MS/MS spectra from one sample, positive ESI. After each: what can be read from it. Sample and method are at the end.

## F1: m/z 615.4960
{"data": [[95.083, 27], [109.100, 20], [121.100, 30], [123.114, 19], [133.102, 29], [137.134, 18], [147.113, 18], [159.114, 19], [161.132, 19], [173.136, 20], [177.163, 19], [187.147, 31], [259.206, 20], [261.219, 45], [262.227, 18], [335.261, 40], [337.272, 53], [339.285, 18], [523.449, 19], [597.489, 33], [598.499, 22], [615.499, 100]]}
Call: Ion formula C39H67O5+; adduct and structure open. A better scan would help confirm this. Observed at 13.5 min.

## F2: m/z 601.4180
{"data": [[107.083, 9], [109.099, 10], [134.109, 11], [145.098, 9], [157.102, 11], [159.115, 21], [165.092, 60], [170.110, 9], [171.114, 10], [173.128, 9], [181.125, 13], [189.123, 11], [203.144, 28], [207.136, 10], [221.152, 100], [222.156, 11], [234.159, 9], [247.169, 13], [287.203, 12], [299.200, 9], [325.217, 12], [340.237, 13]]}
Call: No confident match or formula. Observed at 12.8 min.

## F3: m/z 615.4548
{"data": [[133.100, 1, "C10H13+"], [147.116, 1], [149.131, 1], [159.113, 1], [161.134, 1], [173.132, 2, "C13H17+"], [195.099, 1, "C9H16NaO3+"], [317.207, 3], [318.213, 1], [321.240, 1], [329.240, 1], [335.219, 34, "C18H32NaO4+"], [336.223, 5], [337.230, 3], [338.239, 1], [339.252, 2, "C20H35O4+"], [595.467, 2], [596.440, 1], [597.448, 2, "C36H62NaO5+ (H2O lost)"], [613.443, 6], [613.479, 4], [615.459, 100, "precursor"]]}
Call: Tentative composition C36H64NaO6+. Estimated probability 0.56. Observed at 13.0 min.

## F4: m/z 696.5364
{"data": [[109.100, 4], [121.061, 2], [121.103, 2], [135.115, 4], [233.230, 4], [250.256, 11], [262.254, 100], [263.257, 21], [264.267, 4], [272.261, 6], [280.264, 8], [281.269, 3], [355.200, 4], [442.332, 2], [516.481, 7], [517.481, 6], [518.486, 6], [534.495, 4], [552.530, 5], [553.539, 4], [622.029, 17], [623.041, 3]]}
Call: Ion formula C40H74NO8+; adduct and structure open. A better scan would help confirm this. Observed at 13.4 min.

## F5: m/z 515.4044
{"data": [[107.049, 5, "C7H7O+"], [144.087, 5], [151.077, 5], [165.090, 100, "C10H13O2+"], [166.093, 7], [177.102, 4], [191.104, 7], [209.069, 5], [228.231, 10], [256.260, 41], [257.267, 17], [274.280, 8], [275.286, 5], [283.262, 24, "C18H35O2+"], [284.262, 13], [311.290, 6], [327.163, 5], [339.185, 4], [347.135, 5], [476.238, 6], [512.501, 16], [513.515, 11]]}
Call: Tentative composition C33H55O4+. Estimated probability 0.85. Observed at 12.8 min.

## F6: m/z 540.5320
{"data": [[88.076, 3], [102.093, 4], [109.104, 5], [121.105, 2], [256.264, 69, "C16H34NO+"], [257.266, 13], [274.274, 5, "C16H36NO2+"], [275.280, 3], [282.279, 3], [283.264, 87, "C18H35O2+"], [284.296, 87], [285.299, 17], [286.305, 3], [302.304, 12, "C18H40NO2+"], [303.313, 3], [311.208, 2], [311.240, 2], [311.294, 67, "C20H39O2+"], [312.299, 16], [537.314, 23], [538.311, 12], [540.536, 100, "precursor"]]}
Call: Ion formula C34H70NO3+; adduct and structure open. A better scan would help confirm this. Estimated probability 0.97. Observed at 13.5 min.

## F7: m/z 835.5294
{"data": [[109.101, 5, "C8H13+"], [123.116, 5, "C9H15+"], [175.146, 4], [184.077, 6], [209.082, 4], [239.235, 12], [245.224, 4], [262.250, 3], [263.236, 7, "C18H31O+"], [280.261, 13], [313.274, 38, "C19H37O3+"], [314.281, 12], [422.319, 10], [434.268, 4], [449.321, 4], [574.490, 4], [575.504, 100, "C37H67O4+"], [576.504, 36], [577.506, 8], [672.500, 10], [673.497, 4], [832.559, 4]]}
Call: A weak lead: PI 34:2, C43H79O13P, [M+H]+. Estimated probability 0.65. Observed at 13.0 min.

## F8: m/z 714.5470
{"data": [[135.117, 2], [233.229, 3], [245.225, 3], [250.253, 11, "C17H32N+"], [262.253, 100, "C18H32N+"], [263.256, 19], [264.267, 3], [272.256, 4], [280.264, 12], [504.477, 3], [516.479, 13, "C34H62NO2+"], [517.484, 5], [518.493, 5, "C34H64NO2+"], [534.487, 7, "C34H64NO3+"], [535.489, 3], [696.543, 2]]}
Call: C40H76NO9+; most likely C40H75NO9 as [M+H]+. No structure assigned. Likely class: Sphingolipids. Estimated probability 0.99. Observed at 13.4 min.

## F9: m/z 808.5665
{"data": [[146.983, 4, "C4H4O4P+"], [180.104, 5], [184.073, 100, "C5H15NO4P+"], [186.076, 7], [238.254, 13], [239.253, 6], [253.097, 4], [256.266, 15], [313.274, 52, "C19H37O3+"], [314.278, 9], [319.225, 4], [336.233, 14, "C23H30NO+"], [380.312, 6], [398.330, 9], [410.268, 6, "C26H36NO3+"], [489.315, 4], [630.491, 4], [648.500, 11], [649.495, 4, "C39H70O5P+"], [805.500, 4], [806.562, 4], [808.557, 4]]}
Call: C42H83NO11P+; most likely C42H82NO11P as [M+H]+. No structure assigned. A better scan would help confirm this. Estimated probability 0.72. Observed at 13.3 min.
Candidates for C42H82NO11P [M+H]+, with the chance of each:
- CCCCCCCCCCCCCCCC(=O)OCC(COP(=O)([O-])OCC[N+](C)(C)C)OC(=O)CCCCCCCC1OOC(CCCCCCCC)O1, p=29%
- other, p=71%

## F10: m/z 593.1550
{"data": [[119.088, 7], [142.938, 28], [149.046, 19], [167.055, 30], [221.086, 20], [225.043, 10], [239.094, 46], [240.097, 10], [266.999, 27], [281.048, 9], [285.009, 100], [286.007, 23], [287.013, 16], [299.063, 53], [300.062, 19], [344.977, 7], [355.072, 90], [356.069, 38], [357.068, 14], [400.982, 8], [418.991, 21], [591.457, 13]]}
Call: Likely siloxane background ion. Estimated probability 0.95. Observed at 13.6 min.

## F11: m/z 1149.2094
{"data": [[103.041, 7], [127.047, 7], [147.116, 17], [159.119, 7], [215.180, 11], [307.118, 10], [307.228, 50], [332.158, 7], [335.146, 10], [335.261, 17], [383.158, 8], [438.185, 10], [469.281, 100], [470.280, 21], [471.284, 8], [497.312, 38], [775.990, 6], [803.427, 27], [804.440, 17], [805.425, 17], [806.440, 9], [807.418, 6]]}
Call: Fragments with one fitting formula: 147.116 C11H15+. Observed at 13.5 min.

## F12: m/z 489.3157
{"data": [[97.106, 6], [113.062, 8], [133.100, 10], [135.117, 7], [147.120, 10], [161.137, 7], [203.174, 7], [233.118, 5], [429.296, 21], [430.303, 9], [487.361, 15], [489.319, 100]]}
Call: Tentative composition C27H46NaO6+. Observed at 13.3 min.

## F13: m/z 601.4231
{"data": [[119.085, 7, "C9H11+"], [131.085, 8, "C10H11+"], [137.095, 11, "C9H13O+"], [145.102, 9], [147.080, 9, "C10H11O+"], [157.104, 8], [159.116, 6, "C12H15+"], [165.091, 41, "C10H13O2+"], [166.091, 7], [171.116, 8, "C13H15+"], [183.117, 7, "C14H15+"], [185.129, 7], [189.129, 6], [203.143, 25, "C14H19O+"], [207.137, 9, "C13H19O2+"], [221.154, 100, "C14H21O2+"], [222.156, 15], [247.167, 10], [287.198, 8], [299.201, 7, "C20H27O2+"], [340.239, 9], [352.243, 8]]}
Call: Tentative composition C40H57O4+. Estimated probability 0.79. Observed at 13.2 min.

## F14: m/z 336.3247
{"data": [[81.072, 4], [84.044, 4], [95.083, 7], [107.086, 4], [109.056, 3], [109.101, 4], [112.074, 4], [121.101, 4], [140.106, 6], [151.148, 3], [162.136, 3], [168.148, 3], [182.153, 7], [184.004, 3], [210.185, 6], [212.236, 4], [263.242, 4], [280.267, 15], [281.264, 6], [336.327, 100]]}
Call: Tentative composition C22H42NO+. Observed at 13.3 min.

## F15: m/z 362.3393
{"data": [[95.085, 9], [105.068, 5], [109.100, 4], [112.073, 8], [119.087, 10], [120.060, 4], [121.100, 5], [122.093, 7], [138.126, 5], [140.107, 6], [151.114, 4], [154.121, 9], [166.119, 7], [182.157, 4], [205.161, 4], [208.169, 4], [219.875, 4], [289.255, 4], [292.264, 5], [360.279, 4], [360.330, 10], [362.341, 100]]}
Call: C24H44NO+; most likely C24H43NO as [M+H]+. No structure assigned. Observed at 13.5 min.

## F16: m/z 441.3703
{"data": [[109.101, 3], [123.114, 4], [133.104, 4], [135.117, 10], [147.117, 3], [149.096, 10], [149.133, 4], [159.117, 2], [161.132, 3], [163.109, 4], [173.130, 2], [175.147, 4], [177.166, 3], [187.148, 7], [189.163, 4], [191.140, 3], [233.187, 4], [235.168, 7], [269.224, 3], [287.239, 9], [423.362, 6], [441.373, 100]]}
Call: Ion formula C30H49O2+; adduct and structure open. Observed at 13.3 min.

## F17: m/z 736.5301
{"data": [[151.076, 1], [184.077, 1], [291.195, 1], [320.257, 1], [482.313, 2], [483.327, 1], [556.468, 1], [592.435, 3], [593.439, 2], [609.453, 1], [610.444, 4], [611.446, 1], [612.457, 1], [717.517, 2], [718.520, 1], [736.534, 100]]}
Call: Losses from the precursor: H2O to 718.520. Fragments with one fitting formula: 151.076 C9H11O2+. Observed at 13.4 min.

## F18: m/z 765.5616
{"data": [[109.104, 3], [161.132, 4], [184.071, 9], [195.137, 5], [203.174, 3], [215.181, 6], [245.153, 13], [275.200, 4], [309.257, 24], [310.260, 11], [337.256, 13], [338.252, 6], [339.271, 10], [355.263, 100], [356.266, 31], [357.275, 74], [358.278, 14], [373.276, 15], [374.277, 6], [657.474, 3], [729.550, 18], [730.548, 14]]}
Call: Tentative composition C48H77O7+. A better scan would help confirm this. Observed at 13.1 min.

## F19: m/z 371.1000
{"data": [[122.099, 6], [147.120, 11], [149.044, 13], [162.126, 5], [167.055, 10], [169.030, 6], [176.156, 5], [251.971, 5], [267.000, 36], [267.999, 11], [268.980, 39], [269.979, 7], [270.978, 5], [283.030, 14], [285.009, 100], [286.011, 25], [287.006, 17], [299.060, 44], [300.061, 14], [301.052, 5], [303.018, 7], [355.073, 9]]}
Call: Likely siloxane background ion. Estimated probability 0.95. Observed at 13.6 min.

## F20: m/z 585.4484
{"data": [[109.101, 22, "C8H13+"], [121.101, 19, "C9H13+"], [123.116, 16, "C9H15+"], [133.101, 19, "C10H13+"], [135.117, 30, "C10H15+"], [145.101, 19, "C11H13+"], [147.117, 25, "C11H15+"], [149.133, 20, "C11H17+"], [159.117, 32, "C12H15+"], [161.135, 22], [173.132, 28, "C13H17+"], [175.147, 17, "C13H19+"], [187.148, 18, "C14H19+"], [213.164, 17, "C16H21+"], [215.180, 18, "C16H23+"], [231.174, 20, "C16H23O+"], [261.222, 21], [299.139, 32], [307.229, 25], [335.258, 29, "C21H35O3+"], [493.410, 17], [585.452, 100, "precursor"]]}
Call: Ion formula C37H61O5+; adduct and structure open. Likely class: Glycerolipids. Estimated probability 1.00. Observed at 13.4 min.

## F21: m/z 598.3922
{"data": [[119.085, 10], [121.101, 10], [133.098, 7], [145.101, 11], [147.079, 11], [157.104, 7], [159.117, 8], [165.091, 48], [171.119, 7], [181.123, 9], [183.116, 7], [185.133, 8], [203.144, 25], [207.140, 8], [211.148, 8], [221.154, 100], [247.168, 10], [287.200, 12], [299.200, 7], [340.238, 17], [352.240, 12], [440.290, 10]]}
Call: Fragments with one fitting formula: 159.117 C12H15+, 145.101 C11H13+, 121.101 C9H13+, 119.085 C9H11+. Observed at 13.3 min.

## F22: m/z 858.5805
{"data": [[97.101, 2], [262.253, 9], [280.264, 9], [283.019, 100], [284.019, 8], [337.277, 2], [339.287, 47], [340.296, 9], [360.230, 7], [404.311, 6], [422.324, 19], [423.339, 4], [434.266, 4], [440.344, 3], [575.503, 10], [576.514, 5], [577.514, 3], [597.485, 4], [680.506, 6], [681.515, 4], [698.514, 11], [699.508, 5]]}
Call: Tentative composition C46H85NO11P+. A better scan would help confirm this. Observed at 13.2 min.

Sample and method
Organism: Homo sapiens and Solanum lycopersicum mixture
MS platform: maXis
Study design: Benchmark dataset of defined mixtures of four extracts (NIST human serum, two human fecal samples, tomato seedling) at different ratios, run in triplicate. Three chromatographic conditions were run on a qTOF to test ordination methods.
Preparation in this study: Extraction in 70/30 MeOH/water, Oasis HLB SPE, resuspension with amitriptyline internal standard. UHPLC on Kinetex C18 or C18 polar columns, Maxis II qTOF, positive mode, triplicate injections.
Sample: serum percent: 0; extract: 70/30 methanol/water, SPE Oasis HLB; material: mixture of human serum (NIST SRM 1950), human fecal extracts and tomato seedling extract
Title: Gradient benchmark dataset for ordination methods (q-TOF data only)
